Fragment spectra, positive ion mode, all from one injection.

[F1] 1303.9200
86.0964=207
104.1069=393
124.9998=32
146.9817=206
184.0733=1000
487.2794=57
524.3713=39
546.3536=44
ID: Small ions: 104.1069 C5H14NO+, 86.0964 C5H12N+. Possible markers: 104.1069 (choline). Retention time: 5.4 min.

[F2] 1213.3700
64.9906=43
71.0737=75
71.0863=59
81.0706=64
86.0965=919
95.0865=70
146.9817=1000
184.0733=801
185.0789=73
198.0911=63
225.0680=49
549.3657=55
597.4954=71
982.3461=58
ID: Small ions: 86.0965 C5H12N+, 81.0706 C6H9+, 71.0863 C5H11+. Retention time: 6.4 min.

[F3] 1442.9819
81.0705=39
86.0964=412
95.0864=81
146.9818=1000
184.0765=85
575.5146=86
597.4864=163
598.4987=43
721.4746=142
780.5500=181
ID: Small ions: 95.0864 C7H11+, 86.0964 C5H12N+. Possible markers: 86.0964 (leucine or isoleucine immonium). Retention time: 7.3 min.

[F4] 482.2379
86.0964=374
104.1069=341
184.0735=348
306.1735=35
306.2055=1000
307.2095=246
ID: Losses from the precursor: C6H8O6 to 306.2055. Small ions: 104.1069 C5H14NO+, 86.0964 C5H12N+. Possible markers: 104.1069 (choline). Retention time: 3.6 min.

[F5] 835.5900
86.0964=224 C5H12N+
124.9999=56
146.9818=129 C2H5NaO4P+
184.0734=1000
185.0770=67
ID: Best ion formula, uncertain: C45H85N2NaO8P+. This ion alone may not settle the call. Confidence 0.56. Retention time: 6.8 min.

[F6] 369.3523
81.0699=514 C6H9+
83.0859=198 C6H11+
95.0855=629 C7H11+
97.1017=237 C7H13+
109.1009=525 C8H13+
119.0867=161
121.1016=261 C9H13+
123.1182=330
124.0884=382
135.1167=623 C10H15+
147.1188=888
161.1323=701 C12H17+
175.1509=311
369.3509=1000 C27H45+ precursor
ID: Ion formula C27H45+; adduct and structure open. Likely class: Steroids and steroid derivatives. Confidence 1.00. Retention time: 4.1 min.
Possible structures (probability): Cholestan-3-One, CC(C)CCCC(C)C1CCC2C3CCC4CC(=O)CCC4(C)C3CCC12C as [M+H-H2O]+: 18%; 5-beta-cholestan-3-beta,6-beta-diol, CC(C)CCCC(C)C1CCC2C3CC(O)C4CC(O)CCC4(C)C3CCC12C as [M+H-2H2O]+: 7%; 5beta-cholestane-3alpha,7alpha-diol, CC(C)CCCC(C)C1CCC2C3C(O)CC4CC(O)CCC4(C)C3CCC12C as [M+H-2H2O]+: 6%; 5alpha-Hydroxycholesterol, CC(C)CCCC(C)C1CCC2C3CCC4(O)CC(O)CCC4(C)C3CCC12C as [M+H-2H2O]+: 6%; CC(C)CCCC(C)C1CCC2C3CCC4CC(O)CC(O)C4(C)C3CCC12C as [M+H-2H2O]+: 5%; none of these: 58%

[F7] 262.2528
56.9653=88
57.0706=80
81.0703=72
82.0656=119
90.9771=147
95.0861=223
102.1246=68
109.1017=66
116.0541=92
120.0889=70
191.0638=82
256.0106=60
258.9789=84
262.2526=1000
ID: Ion formula C18H32N+; adduct and structure open. Retention time: 4.5 min.

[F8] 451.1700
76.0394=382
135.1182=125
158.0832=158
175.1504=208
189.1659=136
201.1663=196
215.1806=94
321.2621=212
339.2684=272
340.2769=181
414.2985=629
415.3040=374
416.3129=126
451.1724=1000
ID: Small ions: 76.0394 C2H6NO2+. Retention time: 4.3 min.

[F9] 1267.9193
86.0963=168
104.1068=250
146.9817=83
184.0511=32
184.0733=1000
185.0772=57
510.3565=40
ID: Small ions: 104.1068 C5H14NO+, 86.0963 C5H12N+. Possible markers: 104.1068 (choline). Retention time: 5.3 min.

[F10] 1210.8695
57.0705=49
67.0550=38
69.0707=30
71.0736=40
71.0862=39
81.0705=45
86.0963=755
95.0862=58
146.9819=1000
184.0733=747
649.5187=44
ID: Small ions: 95.0862 C7H11+, 86.0963 C5H12N+. Retention time: 6.0 min.

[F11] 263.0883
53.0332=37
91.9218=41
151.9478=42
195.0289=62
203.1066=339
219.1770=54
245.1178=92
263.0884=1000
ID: Best ion formula, uncertain: C12H16NaO5+. This ion alone may not settle the call. Retention time: 3.7 min.

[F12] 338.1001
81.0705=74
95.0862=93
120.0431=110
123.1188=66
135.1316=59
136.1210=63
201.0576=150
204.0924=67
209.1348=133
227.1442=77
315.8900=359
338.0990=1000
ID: Small ions: 95.0862 C7H11+, 81.0705 C6H9+. Retention time: 3.8 min.

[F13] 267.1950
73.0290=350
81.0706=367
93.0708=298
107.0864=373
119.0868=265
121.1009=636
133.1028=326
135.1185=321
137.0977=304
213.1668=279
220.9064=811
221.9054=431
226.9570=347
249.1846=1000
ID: Ion formula C16H27O3+; adduct and structure open. Retention time: 3.8 min.

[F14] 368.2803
81.0701=182 C6H9+
85.0284=1000 C4H5O2+
95.0855=178 C7H11+
109.1024=191
147.1169=223 C11H15+
161.1324=194 C12H17+
166.1590=228 C11H20N+
192.1387=302 C12H18NO+
210.1522=248
220.1328=286
238.1434=223 C13H20NO3+
305.2216=617
351.2275=426
368.2803=531 C21H38NO4+ precursor
ID: Best ion formula, uncertain: C21H38NO4+. Confidence 0.80. Retention time: 4.4 min.

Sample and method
Source: Homo sapiens
Instrument: Q Exactive
Study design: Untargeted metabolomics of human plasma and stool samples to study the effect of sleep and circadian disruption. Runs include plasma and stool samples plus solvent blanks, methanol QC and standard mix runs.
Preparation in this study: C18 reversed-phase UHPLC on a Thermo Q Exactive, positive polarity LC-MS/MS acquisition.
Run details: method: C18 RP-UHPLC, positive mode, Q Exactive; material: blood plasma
Title: ONR HumanStudy
